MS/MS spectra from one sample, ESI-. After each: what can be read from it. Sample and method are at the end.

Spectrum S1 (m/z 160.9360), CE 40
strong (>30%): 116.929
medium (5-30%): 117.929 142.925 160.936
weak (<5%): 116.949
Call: Reads as inorganic or metal-containing ion. Estimated probability 0.80. Observed at 16.3 min.

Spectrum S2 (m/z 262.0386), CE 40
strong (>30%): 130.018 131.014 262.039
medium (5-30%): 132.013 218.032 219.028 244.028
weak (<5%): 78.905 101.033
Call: Reads as metal adduct ion. Estimated probability 0.60. Observed at 16.4 min.

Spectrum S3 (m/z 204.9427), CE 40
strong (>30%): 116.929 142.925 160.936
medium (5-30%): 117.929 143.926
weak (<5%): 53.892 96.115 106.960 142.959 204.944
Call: Reads as inorganic or metal-containing ion. Estimated probability 0.80. The spectrum may be mixed. Observed at 16.3 min.

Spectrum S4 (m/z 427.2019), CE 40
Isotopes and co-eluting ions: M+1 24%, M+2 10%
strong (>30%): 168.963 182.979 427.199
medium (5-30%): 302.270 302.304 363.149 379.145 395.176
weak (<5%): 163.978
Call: Neutral losses: CH4O to 395.176. Formula candidates: C18H35O9S- (83% of fragment height). Observed at 16.3 min.

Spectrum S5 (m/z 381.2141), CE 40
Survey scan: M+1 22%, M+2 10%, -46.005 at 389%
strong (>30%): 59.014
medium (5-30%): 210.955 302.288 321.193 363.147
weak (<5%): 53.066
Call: Neutral losses: C2H4O2 to 321.193. Formula candidates: C17H33O9- (53% of fragment height). Under C17H33O9-: peaks explained: 321.193 C15H29O7-, 59.014 C2H3O2-. Observed at 16.3 min.

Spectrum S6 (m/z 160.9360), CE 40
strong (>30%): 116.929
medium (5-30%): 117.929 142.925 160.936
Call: Reads as inorganic or metal-containing ion. Estimated probability 0.80. Observed at 16.1 min.

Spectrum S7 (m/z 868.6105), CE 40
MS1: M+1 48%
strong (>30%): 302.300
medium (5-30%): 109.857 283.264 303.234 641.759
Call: A weak lead: PC 38:4, C46H84NO8P, [M+CH3COO]-. This scan alone may not settle the call. Estimated probability 0.67. Observed at 16.3 min.
Peak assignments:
  303.234 C20H31O2-

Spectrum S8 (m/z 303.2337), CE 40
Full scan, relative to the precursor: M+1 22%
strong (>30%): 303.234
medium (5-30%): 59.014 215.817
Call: Probably FA 20:4, C20H32O2, as [M-H]-. This scan alone may not settle the call. Estimated probability 0.75. Observed at 16.2 min.
Peak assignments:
  303.234 C20H31O2- (precursor)
  59.014 C2H3O2-

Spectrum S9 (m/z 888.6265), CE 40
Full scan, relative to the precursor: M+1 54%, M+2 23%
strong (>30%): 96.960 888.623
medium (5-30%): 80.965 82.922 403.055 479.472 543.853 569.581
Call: Probably SHexCer 42:2;O2, C48H91NO11S, as [M-H]-. Estimated probability 0.72. Observed at 16.3 min.
Peak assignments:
  888.623 C48H90NO11S- (precursor)
  96.960 HO4S-
  80.965 HO3S-

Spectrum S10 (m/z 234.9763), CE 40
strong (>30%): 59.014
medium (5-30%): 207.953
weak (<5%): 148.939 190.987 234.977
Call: Formula candidates: C6H4ClN2O6- (74% of fragment height). Observed at 16.2 min.

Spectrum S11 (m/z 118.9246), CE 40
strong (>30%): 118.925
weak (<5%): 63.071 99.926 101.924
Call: Reads as inorganic or metal-containing ion. This scan alone may not settle the call. Estimated probability 0.78. Observed at 16.2 min.

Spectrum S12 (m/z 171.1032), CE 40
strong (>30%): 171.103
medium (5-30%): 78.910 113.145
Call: Composition C9H15O3-; not identified further. This scan alone may not settle the call. The spectrum may be mixed. Observed at 16.2 min.

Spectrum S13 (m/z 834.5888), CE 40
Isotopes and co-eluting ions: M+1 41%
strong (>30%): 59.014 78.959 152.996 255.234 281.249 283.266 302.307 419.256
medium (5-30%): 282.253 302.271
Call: Tentatively CCCCCCCCCCCCCCCCCC(=O)OCC(COP(=O)(O)OCCNC(=O)OCCO)OC(=O)CCCCCCCCCCCCCCCCC or a related isomer (C44H86NO11P, [M-H]-). Estimated probability 0.59. Observed at 16.2 min.
Peak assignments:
  302.307 C18H40NO2-
  302.271 C17H36NO3-
  283.266 C18H35O2-
  281.249 C18H33O2-
  255.234 C16H31O2-
  152.996 C3H6O5P-
  78.959 O3P-
  59.014 C2H3O2-
Possible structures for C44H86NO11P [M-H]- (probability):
  CCCCCCCCCCCCCCCCCC(=O)OCC(COP(=O)(O)OCCNC(=O)OCCO)OC(=O)CCCCCCCCCCCCCCCCC 59%
  something else 41%

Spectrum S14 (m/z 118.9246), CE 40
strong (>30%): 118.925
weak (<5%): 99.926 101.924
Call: Reads as inorganic or metal-containing ion. This scan alone may not settle the call. Estimated probability 0.78. Observed at 16.3 min.

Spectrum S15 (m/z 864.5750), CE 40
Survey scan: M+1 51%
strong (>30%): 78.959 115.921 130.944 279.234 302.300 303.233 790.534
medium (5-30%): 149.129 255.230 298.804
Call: C48H83NO10P-; most likely C46H80NO8P as [M+CH3COO]-. No structure assigned. Observed at 16.1 min.

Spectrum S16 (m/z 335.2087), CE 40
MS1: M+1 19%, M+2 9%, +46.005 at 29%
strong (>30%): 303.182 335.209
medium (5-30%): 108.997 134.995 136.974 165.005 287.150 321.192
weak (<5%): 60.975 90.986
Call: Neutral losses: CH4O to 303.182. Formula candidates: C16H31O7- (47% of fragment height). Top candidate: [M-H]- of C16H32O7. Under C16H31O7-: assigned ions: 321.192 C15H29O7-, 303.182 C15H27O6-, 287.150 C14H23O6-, 165.005 C4H5O7-, 136.974 C2HO7-, 134.995 C3H3O6-. Observed at 16.2 min.

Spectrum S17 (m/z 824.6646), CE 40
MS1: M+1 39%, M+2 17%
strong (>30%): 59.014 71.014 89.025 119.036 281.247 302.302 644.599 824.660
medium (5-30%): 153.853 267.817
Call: Probably HexCer 42:2;O3, C48H91NO9, as [M-H]-. Estimated probability 0.80. Observed at 16.1 min.
Peak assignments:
  824.660 C48H90NO9- (precursor)
  644.599 C42H78NO3-
  119.036 C4H7O4-
  89.025 C3H5O3-
  71.014 C3H3O2-
  59.014 C2H3O2-

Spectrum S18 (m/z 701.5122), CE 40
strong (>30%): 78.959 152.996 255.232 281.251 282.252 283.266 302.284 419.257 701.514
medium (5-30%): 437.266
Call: Composition C39H74O8P-; not identified further. Class: Glycerophospholipids. Estimated probability 1.00. The spectrum may be mixed. Observed at 16.4 min.
Peak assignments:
  701.514 C39H74O8P- (precursor)
  419.257 C21H40O6P-
  283.266 C18H35O2-
  152.996 C3H6O5P-
  78.959 O3P-

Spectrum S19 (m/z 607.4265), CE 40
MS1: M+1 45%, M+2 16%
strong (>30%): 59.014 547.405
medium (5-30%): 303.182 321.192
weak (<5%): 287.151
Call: Neutral losses: C2H4O2 to 547.405. Formula candidates: C32H65O6P2- (88% of fragment height); C32H63O8S- (88% of fragment height). Observed at 16.3 min.

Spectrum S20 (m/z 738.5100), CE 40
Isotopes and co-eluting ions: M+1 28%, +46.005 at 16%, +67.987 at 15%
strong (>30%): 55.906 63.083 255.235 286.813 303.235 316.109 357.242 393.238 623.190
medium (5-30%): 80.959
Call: Probably PE 36:4, C41H74NO8P, as [M-H]-. Observed at 16.3 min.

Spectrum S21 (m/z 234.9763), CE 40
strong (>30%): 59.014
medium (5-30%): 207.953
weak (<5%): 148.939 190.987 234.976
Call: Formula candidates: C6H4ClN2O6- (76% of fragment height). Observed at 16.4 min.

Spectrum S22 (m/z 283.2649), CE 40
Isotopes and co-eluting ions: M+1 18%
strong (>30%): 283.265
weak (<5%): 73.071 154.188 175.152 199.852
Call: Composition C18H35O2-; not identified further. May be an in-source fragment. Observed at 16.4 min.

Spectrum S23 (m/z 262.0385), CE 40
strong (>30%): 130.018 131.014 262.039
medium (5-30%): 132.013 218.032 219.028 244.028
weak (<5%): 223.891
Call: Reads as metal adduct ion. Estimated probability 0.60. Observed at 16.2 min.

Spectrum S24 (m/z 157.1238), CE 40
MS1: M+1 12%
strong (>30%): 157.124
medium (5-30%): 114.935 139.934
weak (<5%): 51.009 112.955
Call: C9H17O2-; most likely C9H18O2 as [M-H]-. No structure assigned. Observed at 16.2 min.

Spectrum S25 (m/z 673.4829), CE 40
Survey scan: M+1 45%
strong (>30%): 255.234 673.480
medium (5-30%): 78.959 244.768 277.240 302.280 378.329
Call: C37H70O8P-; most likely C37H71O8P as [M-H]-. No structure assigned. Class: Glycerophospholipids. Estimated probability 0.94. Observed at 16.1 min.
Peak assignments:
  673.480 C37H70O8P- (precursor)
  277.240 C15H33O4-
  255.234 C16H31O2-
  78.959 O3P-

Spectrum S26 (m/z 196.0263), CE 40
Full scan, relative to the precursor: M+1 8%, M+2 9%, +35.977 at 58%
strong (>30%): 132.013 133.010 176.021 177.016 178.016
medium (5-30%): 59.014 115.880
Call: Neutral losses: H2O to 178.016, HF to 176.021. Observed at 16.2 min.

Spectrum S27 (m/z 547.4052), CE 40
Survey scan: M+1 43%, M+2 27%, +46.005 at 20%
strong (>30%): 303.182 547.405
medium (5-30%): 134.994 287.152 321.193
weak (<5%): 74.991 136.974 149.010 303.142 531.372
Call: Formula candidates: C30H59O6S- (52% of fragment height). Observed at 16.2 min.

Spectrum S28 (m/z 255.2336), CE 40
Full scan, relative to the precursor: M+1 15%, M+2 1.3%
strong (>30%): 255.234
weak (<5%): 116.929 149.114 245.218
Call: Composition C16H31O2-; not identified further. May be an in-source fragment. Observed at 16.4 min.

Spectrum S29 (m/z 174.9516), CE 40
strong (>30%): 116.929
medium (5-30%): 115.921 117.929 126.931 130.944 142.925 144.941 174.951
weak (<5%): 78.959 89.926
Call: Reads as inorganic or metal-containing ion. Estimated probability 0.80. The spectrum may be mixed. Observed at 16.2 min.

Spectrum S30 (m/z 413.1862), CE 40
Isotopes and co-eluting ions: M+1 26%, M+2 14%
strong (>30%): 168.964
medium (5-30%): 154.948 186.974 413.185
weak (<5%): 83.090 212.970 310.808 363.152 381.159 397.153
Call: Formula candidates: C17H33O9S- (35% of fragment height). Observed at 16.2 min.

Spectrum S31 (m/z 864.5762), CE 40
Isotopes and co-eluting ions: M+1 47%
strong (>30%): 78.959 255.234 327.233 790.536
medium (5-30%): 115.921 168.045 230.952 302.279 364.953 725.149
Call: Tentative composition C48H83NO10P-. Observed at 16.4 min.
Peak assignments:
  327.233 C22H31O2-
  255.234 C16H31O2-
  168.045 C11H6NO-
  78.959 O3P-

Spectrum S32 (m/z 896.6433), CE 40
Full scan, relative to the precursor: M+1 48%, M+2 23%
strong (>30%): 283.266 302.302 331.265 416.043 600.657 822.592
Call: Tentative composition C50H91NO10P-. Observed at 16.1 min.

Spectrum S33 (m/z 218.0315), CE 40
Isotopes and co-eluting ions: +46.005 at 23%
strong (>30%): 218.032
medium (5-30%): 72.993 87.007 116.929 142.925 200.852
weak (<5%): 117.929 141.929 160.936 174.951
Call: Reads as inorganic or metal-containing ion. Estimated probability 0.80. Observed at 16.3 min.

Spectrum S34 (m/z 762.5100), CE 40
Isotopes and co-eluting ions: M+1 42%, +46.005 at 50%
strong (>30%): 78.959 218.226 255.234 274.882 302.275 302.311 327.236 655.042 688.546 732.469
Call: Tentative composition C43H73NO8P-. Observed at 16.4 min.

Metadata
Organism or sample type: Mus musculus
Mass spectrometer: Thermo Q Exactive HF hybrid Orbitrap
Material: anterior cingulate cortex
Genotype: FMR1 knockout
Sample: treatment: KO; chromatography: Reversed phase; Thermo Hypersil GOLD aQ (100 x 2.1mm,1.9um)
Project: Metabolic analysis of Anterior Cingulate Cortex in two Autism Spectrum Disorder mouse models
